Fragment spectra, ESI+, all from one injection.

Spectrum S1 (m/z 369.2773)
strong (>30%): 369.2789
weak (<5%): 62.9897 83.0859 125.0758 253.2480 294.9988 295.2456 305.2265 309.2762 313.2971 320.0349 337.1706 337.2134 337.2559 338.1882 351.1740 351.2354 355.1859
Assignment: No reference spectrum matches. No confident formula. Low-mass fragments fit 83.0859 C6H11+. It comes off at 17.1 min.

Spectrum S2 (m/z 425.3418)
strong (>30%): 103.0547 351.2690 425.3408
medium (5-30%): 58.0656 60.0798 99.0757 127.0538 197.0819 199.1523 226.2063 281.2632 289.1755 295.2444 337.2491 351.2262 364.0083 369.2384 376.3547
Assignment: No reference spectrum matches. No confident formula. Low-mass fragments fit 103.0547 C8H7+, 60.0798 C3H10N+, 58.0656 C3H8N+. It comes off at 17.1 min.

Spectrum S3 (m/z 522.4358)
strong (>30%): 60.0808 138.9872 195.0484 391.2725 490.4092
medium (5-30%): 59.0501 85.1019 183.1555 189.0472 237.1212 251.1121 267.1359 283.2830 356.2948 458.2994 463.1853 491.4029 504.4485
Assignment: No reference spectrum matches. No confident formula. Precursor loses CH4O to 490.4092. Low-mass fragments fit 85.1019 C6H13+, 60.0808 C3H10N+, 59.0501 C3H7O+. It comes off at 17.3 min.

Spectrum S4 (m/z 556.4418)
strong (>30%): 89.0596 [C4H9O2+] 133.0862 [C6H13O3+] 371.2251
medium (5-30%): 87.0436 [C4H7O2+] 177.1128 [C8H17O4+]
weak (<5%): 57.0708 73.0273 90.0640 123.0801 135.0982 159.0815 169.1961 175.0952 221.1375 [C10H21O5+] 265.1694 283.1736 283.1962 411.3165
Assignment: Likely Octaethylene glycol monododecyl ether, CCCCCCCCCCCCOCCOCCOCCOCCOCCOCCOCCOCCO or a close isomer (C28H58O9, [M+NH4]+). It comes off at 17.3 min.
Ranked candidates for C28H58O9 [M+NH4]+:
- 0.73 Octaethylene glycol monododecyl ether, CCCCCCCCCCCCOCCOCCOCCOCCOCCOCCOCCOCCO
- 0.27 none of these

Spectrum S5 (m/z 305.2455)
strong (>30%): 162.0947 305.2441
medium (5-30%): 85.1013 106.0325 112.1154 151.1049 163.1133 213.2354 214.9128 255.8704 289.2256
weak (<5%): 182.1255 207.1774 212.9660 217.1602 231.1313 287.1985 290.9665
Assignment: Tentative composition C18H34NaO2+. This ion alone may not settle the call. It comes off at 17.0 min.

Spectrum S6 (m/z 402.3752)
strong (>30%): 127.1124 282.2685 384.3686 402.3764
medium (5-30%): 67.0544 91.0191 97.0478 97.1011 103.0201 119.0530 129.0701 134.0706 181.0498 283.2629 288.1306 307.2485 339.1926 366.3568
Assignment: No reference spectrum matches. No confident formula. Low-mass fragments fit 129.0701 C10H9+, 97.1011 C7H13+, 67.0544 C5H7+. It comes off at 17.1 min.

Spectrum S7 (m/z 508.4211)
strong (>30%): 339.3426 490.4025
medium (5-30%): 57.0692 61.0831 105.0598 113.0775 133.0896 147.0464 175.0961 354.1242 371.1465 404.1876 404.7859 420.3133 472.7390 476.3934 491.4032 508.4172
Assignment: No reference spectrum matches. No confident formula. Precursor loses CH4O to 476.3934. Low-mass fragments fit 57.0692 C4H9+. It comes off at 17.3 min.

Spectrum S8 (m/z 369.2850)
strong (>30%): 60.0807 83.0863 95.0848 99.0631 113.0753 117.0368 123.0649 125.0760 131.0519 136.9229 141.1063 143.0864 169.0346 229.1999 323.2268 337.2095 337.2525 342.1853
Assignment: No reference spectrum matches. No confident formula. Low-mass fragments fit 143.0864 C11H11+, 83.0863 C6H11+, 60.0807 C3H10N+. It comes off at 17.2 min.

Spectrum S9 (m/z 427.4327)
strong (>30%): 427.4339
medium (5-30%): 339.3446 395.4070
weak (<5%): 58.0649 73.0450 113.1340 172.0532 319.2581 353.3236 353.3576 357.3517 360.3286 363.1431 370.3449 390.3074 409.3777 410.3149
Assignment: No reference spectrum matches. No confident formula. Precursor loses CH4O to 395.4070. Low-mass fragments fit 58.0649 C3H8N+. It comes off at 17.0 min.

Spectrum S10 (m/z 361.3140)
strong (>30%): 91.0201 [C3H7OS+] 115.0580 [C6H11S+] 129.0724 [C7H13S+] 343.3013 [C21H43OS+ (loss of H2O)]
medium (5-30%): 60.0804 77.0051 [C2H5OS+] 82.0358 82.0746 97.1007 [C7H13+] 99.1180 [C7H15+] 109.0998 117.0349 125.0957 [C8H13O+] 129.0205 131.0508 222.1454 237.0812 329.2469
Assignment: Tentative composition C21H45O2S+. It comes off at 17.0 min.
Ranked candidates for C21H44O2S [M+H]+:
- 0.38 3-octadecylsulfanylpropane-1,2-diol, CCCCCCCCCCCCCCCCCCSCC(O)CO
- 0.06 1-octadecylsulfinylpropan-2-ol, CCCCCCCCCCCCCCCCCCS(=O)CC(C)O
- 0.06 2-decoxy-1-sulfanylundecan-1-ol, CCCCCCCCCCOC(CCCCCCCCC)C(O)S
- 0.50 none of these

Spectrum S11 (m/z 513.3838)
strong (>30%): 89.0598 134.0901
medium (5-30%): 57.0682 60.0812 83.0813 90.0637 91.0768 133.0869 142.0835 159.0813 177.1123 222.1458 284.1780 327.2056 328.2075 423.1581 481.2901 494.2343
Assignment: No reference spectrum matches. No confident formula. Low-mass fragments fit 89.0598 C4H9O2+, 60.0812 C3H10N+. It comes off at 17.3 min.

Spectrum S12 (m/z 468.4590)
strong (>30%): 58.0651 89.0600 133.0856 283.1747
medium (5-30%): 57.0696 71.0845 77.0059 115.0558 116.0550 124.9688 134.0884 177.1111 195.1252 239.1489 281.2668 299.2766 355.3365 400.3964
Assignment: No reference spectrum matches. No confident formula. Precursor loses C5H8 to 400.3964. Low-mass fragments fit 89.0600 C4H9O2+, 71.0845 C5H11+, 58.0651 C3H8N+, 57.0696 C4H9+. It comes off at 17.3 min.

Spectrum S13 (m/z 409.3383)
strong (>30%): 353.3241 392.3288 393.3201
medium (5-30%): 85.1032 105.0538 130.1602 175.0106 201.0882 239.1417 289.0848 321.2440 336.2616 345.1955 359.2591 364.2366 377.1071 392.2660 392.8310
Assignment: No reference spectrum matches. No confident formula. Low-mass fragments fit 130.1602 C8H20N+, 105.0538 C4H9O3+. It comes off at 16.9 min.

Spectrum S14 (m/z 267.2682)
strong (>30%): 67.0532 [C5H7+] 69.0678 81.0712 [C6H9+] 83.0850 [C6H11+] 95.0851 [C7H11+] 97.1022 [C7H13+] 109.1017 [C8H13+]
medium (5-30%): 55.0541 [C4H7+] 57.0343 [C3H5O+] 57.0696 [C4H9+] 71.0509 71.0832 72.0886 96.0872 111.1165 [C8H15+] 123.1145 137.1325 [C10H17+] 151.1450
Assignment: Composition C18H35O+; not identified further. Class: Fatty Acyls. It comes off at 16.9 min.

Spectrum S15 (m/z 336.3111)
strong (>30%): 89.0597 151.0971 [C6H15O4+]
medium (5-30%): 57.0699 [C4H9+] 59.0492 [C3H7O+] 71.0852 [C5H11+] 133.0875 136.9245 177.1167 303.2297 304.2367 305.2406 327.2184
weak (<5%): 107.0701 [C4H11O3+] 135.1150 181.0199 225.1506 291.1074 305.0953
Assignment: Likely Triethylene Glycol Monododecyl Ether, CCCCCCCCCCCCOCCOCCOCCO or a close isomer (C18H38O4, [M+NH4]+). Class: Organooxygen compounds. It comes off at 17.2 min.
Ranked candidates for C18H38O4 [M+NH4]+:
- 0.73 Triethylene Glycol Monododecyl Ether, CCCCCCCCCCCCOCCOCCOCCO
- 0.05 2-[2-(2-dodecan-2-yloxyethoxy)ethoxy]ethanol, CCCCCCCCCCC(C)OCCOCCOCCO
- 0.04 2-[2-(2-dodecan-3-yloxyethoxy)ethoxy]ethanol, CCCCCCCCCC(CC)OCCOCCOCCO
- 0.18 none of these

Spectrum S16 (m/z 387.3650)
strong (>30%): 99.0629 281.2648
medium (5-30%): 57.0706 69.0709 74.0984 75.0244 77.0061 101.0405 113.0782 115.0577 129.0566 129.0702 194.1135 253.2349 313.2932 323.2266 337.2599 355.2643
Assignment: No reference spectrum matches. No confident formula. Low-mass fragments fit 129.0702 C10H9+, 69.0709 C5H9+, 57.0706 C4H9+. It comes off at 17.1 min.

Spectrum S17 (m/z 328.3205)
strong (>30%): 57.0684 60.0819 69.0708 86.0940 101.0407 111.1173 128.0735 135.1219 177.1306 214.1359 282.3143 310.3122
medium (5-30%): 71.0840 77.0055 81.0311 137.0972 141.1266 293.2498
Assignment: Tentative composition C20H42NO2+. Much of the strong signal is not assigned to this ion. It comes off at 17.1 min.

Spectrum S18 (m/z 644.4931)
strong (>30%): 89.0597 [C4H9O2+] 133.0854 [C6H13O3+] 177.1111 [C8H17O4+]
medium (5-30%): 87.0446 [C4H7O2+] 131.0715 [C6H11O3+] 221.1379 [C10H21O5+] 265.1624 311.1203 358.2604 371.2258 [C16H35O9+] 459.2778 [C20H43O11+]
weak (<5%): 91.0722 134.0920 203.1033 355.2616 363.1626 378.1839 517.2966
Assignment: Ion C32H70NO11+, likely [M+NH4]+ of C32H66O11; structure open. Class: Organooxygen compounds. It comes off at 17.3 min.
Ranked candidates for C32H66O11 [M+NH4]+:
- 0.37 CCCCCCCCCCCCOCCOCCOCCOCCOCCOCCOCCOCCOCCOCCO
- 0.06 CC(C)CC(C)CC(CC(C)C)OCCOCCOCCOCCOCCOCCOCCOCCOCCOCCO
- 0.04 CCCCCCCCCCC(C)OCCOCCOCCOCCOCCOCCOCCOCCOCCOCCO (in silico)
- 0.53 none of these

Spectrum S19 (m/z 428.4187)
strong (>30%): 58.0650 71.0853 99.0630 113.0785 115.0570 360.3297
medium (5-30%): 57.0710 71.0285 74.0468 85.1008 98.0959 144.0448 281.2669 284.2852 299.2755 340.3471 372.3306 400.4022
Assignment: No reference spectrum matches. No confident formula. Low-mass fragments fit 98.0959 C6H12N+, 85.1008 C6H13+, 71.0853 C5H11+, 58.0650 C3H8N+, 57.0710 C4H9+. It comes off at 17.1 min.

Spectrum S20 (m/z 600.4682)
strong (>30%): 89.0592 [C4H9O2+] 133.0856 [C6H13O3+] 177.1129 [C8H17O4+] 415.2540 [C18H39O10+]
medium (5-30%): 134.0866 221.1368 311.1251 312.1265 568.4747 580.0755 600.4725 [C30H66NO10+ (precursor)]
weak (<5%): 60.0802 136.0848 214.9473 239.0193 265.1612 313.1302 371.2278
Assignment: [M+NH4]+ of C30H62O10; a weak lead is Polidocanol, CCCCCCCCCCCCOCCOCCOCCOCCOCCOCCOCCOCCOCCO or something close to it. It comes off at 17.3 min.
Ranked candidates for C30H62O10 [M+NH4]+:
- 0.70 Polidocanol, CCCCCCCCCCCCOCCOCCOCCOCCOCCOCCOCCOCCOCCO
- 0.30 none of these

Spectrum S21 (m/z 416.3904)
strong (>30%): 384.3650 [C27H46N+ (loss of CH4O)]
medium (5-30%): 60.0812 [C3H10N+] 77.0036 90.0037 91.0226 101.0415 102.1278 [C6H16N+] 111.0419 133.0672 139.0933 145.0690 179.1280 297.2607 307.2488 346.3141 385.3652 398.3783 [C28H48N+ (loss of H2O)] 416.3905 [C28H50NO+ (precursor)]
Assignment: Tentative composition C28H50NO+. It comes off at 17.1 min.

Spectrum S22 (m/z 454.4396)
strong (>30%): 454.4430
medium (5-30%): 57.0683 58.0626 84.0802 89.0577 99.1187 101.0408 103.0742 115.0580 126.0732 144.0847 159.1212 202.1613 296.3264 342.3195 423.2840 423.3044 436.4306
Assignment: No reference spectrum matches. No confident formula. Precursor loses H2O to 436.4306. Low-mass fragments fit 84.0802 C5H10N+. It comes off at 17.2 min.

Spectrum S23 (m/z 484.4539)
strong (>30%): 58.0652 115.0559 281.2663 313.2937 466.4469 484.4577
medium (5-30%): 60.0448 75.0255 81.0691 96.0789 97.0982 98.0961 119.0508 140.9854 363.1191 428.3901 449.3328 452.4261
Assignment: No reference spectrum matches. No confident formula. Precursor loses CH4O to 452.4261, C4H8 to 428.3901. Low-mass fragments fit 98.0961 C6H12N+, 60.0448 C2H6NO+, 58.0652 C3H8N+. It comes off at 16.9 min.

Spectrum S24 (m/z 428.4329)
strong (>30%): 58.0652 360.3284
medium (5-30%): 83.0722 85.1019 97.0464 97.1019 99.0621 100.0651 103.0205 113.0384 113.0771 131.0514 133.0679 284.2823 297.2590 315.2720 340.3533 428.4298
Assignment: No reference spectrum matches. No confident formula. Low-mass fragments fit 113.0384 C9H5+, 97.1019 C7H13+, 85.1019 C6H13+, 58.0652 C3H8N+. It comes off at 17.0 min.

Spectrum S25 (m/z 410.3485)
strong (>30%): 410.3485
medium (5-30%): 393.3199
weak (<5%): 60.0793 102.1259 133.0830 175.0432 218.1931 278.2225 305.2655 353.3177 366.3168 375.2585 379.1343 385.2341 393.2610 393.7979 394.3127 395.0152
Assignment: Composition C21H48NO6+; not identified further. This scan alone may not settle the call. It comes off at 17.0 min.

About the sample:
Acquired on: 6545 Q-TOF LC/MS
Run type: blank
Study: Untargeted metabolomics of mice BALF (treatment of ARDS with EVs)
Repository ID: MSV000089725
